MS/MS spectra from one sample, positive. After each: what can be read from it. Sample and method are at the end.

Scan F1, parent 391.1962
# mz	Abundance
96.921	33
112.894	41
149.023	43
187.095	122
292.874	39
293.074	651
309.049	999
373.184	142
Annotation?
The ion is C18H31O9+. Another ion of the same compound would help confirm this. Much of the strong signal is not assigned to this ion. Elutes at 23 s.

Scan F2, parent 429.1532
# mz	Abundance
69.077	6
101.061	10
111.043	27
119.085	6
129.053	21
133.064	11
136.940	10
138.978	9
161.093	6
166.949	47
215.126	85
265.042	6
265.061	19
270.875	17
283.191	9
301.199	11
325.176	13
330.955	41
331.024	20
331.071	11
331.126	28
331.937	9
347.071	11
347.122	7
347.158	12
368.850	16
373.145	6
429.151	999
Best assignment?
Best ion formula, uncertain: C18H30KO9+. Another ion of the same compound would help confirm this. Elutes at 28 s.

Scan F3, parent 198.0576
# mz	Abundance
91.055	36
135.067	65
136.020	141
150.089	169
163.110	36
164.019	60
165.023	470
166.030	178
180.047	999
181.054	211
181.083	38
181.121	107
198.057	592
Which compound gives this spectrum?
Likely formula C9H11NO2S ([M+H]+, ion C9H12NO2S+). (p = 0.82). Elutes at 29 s.
Peaks: 165.023 = C8H7NOS+•; 180.047 = C9H10NOS+ (H2O lost); 181.054 = C9H11NOS+•; 198.057 = C9H12NO2S+ precursor

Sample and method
Organism or sample type: Homo sapiens
Preparation in this study: Serum lipid extraction.
Material: serum
Method: LC-QTOF positive mode
Clinical group: benign multiple sclerosis
Study: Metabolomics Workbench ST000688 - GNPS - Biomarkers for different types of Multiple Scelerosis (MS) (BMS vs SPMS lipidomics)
